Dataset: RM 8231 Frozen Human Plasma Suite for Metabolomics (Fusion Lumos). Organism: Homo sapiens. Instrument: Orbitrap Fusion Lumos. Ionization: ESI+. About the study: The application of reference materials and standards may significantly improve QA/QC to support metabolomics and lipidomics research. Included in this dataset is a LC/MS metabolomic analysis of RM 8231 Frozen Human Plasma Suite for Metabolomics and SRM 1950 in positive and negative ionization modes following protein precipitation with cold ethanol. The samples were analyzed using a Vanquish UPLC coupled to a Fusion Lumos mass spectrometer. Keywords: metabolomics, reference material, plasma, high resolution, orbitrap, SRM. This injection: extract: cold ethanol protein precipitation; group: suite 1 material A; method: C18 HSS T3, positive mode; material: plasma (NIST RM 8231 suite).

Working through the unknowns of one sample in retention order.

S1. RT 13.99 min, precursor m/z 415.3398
strong (>30%): 57.0331 [C3H5O+] 75.0434 [C3H7O2+] 57.0694 [C4H9+] 71.0849 [C5H11+] 95.0848 [C7H11+]
medium (5-30%): 85.1005 [C6H13+] 81.0692 [C6H9+] 109.1004 [C8H13+] 131.0694 [C6H11O3+] 97.1004 [C7H13+] 83.0848 [C6H11+] 67.0537 [C5H7+] 91.0566 69.0693 [C5H9+] 344.9755 55.0538 [C4H7+] 123.1159 [C9H15+] 73.0462 111.1159 [C8H15+] 313.2041 267.2672 [C18H35O+]
weak (<5%): 137.1316 [C10H17+]
Annotation: Ion C24H47O5+, likely [M+H]+ of C24H46O5; structure open. Likely class: Glycerolipids. Confidence 0.80.
Ranked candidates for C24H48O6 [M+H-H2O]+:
3-(2,3-Dihydroxypropoxy)-2-hydroxypropyl stearate, CCCCCCCCCCCCCCCCCC(=O)OCC(O)COCC(O)CO 0.11
[2-(2,3-dihydroxypropoxy)-3-hydroxypropyl] octadecanoate, CCCCCCCCCCCCCCCCCC(=O)OCC(CO)OCC(O)CO 0.03
none of these 0.86

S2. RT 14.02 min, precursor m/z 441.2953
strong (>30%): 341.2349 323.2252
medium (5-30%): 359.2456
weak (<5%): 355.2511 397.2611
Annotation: Tentative composition C26H42NaO4+. A better scan would help confirm this. Much of the strong signal is not assigned to this ion.

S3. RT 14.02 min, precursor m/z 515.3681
strong (>30%): 515.3688 [precursor] 247.1651 [C14H24NaO2+]
medium (5-30%): 265.1754 [C14H26NaO3+] 273.1807 [C16H26NaO2+] 291.1908 [C16H28NaO3+]
weak (<5%): 263.1588 [C14H24NaO3+] 81.0689 [C6H9+] 247.1385 321.2402 [C20H33O3+] 234.1200 191.0645 219.1348 [C12H20NaO2+] 109.1002 [C8H13+] 195.0969 [C9H16NaO3+]
Annotation: Tentative composition C30H52NaO5+. A better scan would help confirm this. Confidence 0.72.

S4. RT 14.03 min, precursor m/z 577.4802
strong (>30%): 147.1160 [C11H15+] 81.0692 [C6H9+] 95.0848 [C7H11+] 264.2682 265.2716 69.0693 [C5H9+] 57.0694 [C4H9+] 83.0848 [C6H11+] 123.1160 [C9H15+] 165.1267 [C11H17O+] 67.0536 [C5H7+] 71.0849 [C5H11+] 97.1004 [C7H13+] 109.1004 [C8H13+] 121.1004 [C9H13+] 55.0538 [C4H7+] 85.1005 [C6H13+]
medium (5-30%): 105.0691 [C8H9+] 107.0847 [C8H11+] 93.0691 [C7H9+] 119.0847 [C9H11+] 135.1160 [C10H15+] 111.1160 [C8H15+] 79.0536 [C6H7+] 139.1109 [C9H15O+] 282.2789 283.2821 149.1317 [C11H17+] 137.1317 [C10H17+] 91.0535 [C7H7+] 239.2364 252.2680 236.2367 133.1004 [C10H13+] 253.2717 229.1430
Annotation: Tentative composition C36H65O5+. Likely class: Glycerolipids. A better scan would help confirm this. Confidence 0.90.

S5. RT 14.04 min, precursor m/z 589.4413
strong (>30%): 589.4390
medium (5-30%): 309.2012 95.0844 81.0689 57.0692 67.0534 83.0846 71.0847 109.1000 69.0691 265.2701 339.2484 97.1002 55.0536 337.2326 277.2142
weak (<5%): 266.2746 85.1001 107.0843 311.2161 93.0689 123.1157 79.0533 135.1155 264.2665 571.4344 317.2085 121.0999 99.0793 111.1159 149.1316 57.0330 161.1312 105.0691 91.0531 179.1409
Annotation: Fragments with one fitting formula: 161.1312 C12H17+, 149.1316 C11H17+, 135.1155 C10H15+, 123.1157 C9H15+, 121.0999 C9H13+, 111.1159 C8H15+, 109.1000 C8H13+, 107.0843 C8H11+, 105.0691 C8H9+, 97.1002 C7H13+, 95.0844 C7H11+, 93.0689 C7H9+, 91.0531 C7H7+, 85.1001 C6H13+, 83.0846 C6H11+, 81.0689 C6H9+, 79.0533 C6H7+, 71.0847 C5H11+, 69.0691 C5H9+, 67.0534 C5H7+, 57.0692 C4H9+, 57.0330 C3H5O+, 55.0536 C4H7+.

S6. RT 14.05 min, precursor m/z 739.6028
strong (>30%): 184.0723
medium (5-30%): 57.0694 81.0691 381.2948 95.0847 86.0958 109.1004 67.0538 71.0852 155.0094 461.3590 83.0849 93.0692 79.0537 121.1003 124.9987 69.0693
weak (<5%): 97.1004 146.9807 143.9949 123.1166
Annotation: Fragments with one fitting formula: 121.1003 C9H13+, 109.1004 C8H13+, 95.0847 C7H11+, 93.0692 C7H9+, 86.0958 C5H12N+, 83.0849 C6H11+, 81.0691 C6H9+, 79.0537 C6H7+, 71.0852 C5H11+, 69.0693 C5H9+, 67.0538 C5H7+, 57.0694 C4H9+.

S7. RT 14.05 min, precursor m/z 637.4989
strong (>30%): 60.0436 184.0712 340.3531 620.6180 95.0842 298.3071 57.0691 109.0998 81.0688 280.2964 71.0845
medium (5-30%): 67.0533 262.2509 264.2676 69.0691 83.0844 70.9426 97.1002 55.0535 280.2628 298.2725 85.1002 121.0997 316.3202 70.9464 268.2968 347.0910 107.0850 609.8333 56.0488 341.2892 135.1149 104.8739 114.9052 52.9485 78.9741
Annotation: Fragments with one fitting formula: 121.0997 C9H13+, 109.0998 C8H13+, 107.0850 C8H11+, 97.1002 C7H13+, 95.0842 C7H11+, 85.1002 C6H13+, 83.0844 C6H11+, 81.0688 C6H9+, 71.0845 C5H11+, 69.0691 C5H9+, 67.0533 C5H7+, 60.0436 C2H6NO+, 57.0691 C4H9+, 56.0488 C3H6N+, 55.0535 C4H7+.

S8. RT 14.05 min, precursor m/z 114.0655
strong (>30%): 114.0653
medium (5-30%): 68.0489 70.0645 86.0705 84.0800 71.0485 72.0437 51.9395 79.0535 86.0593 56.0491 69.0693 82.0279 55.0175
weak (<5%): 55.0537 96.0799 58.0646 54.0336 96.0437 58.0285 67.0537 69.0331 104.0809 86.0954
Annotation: Ion C4H8N3O+, likely [M+H]+ of C4H7N3O; structure open.
